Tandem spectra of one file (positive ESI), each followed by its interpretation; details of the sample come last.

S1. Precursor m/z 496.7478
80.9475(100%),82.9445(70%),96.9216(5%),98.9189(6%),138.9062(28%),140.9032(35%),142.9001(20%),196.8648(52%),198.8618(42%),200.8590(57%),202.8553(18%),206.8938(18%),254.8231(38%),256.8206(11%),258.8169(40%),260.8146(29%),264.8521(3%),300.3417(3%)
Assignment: Likely inorganic or metal-containing ion. Retention time: 0.6 min.

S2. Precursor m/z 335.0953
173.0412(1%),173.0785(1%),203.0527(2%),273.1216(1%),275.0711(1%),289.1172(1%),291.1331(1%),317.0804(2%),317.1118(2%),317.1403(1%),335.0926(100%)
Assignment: Mass differences fit C5H8O4 to 203.0527, C6H10O5 to 173.0412. Retention time: 0.6 min.

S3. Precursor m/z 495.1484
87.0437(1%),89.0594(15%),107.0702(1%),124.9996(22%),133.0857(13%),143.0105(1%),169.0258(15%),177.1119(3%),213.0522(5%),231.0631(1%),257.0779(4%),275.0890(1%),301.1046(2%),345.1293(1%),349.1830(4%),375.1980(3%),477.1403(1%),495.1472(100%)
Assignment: Tentative formulas, best first: C22H24N4NaO8+ (83% of fragment height). Fragments with one fitting formula: 133.0857 C6H13O3+, 89.0594 C4H9O2+, 87.0437 C4H7O2+. Retention time: 2.9 min.

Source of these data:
Source given for the study: environmental samples
Mass spectrometer: LTQ Orbitrap Elite
Material: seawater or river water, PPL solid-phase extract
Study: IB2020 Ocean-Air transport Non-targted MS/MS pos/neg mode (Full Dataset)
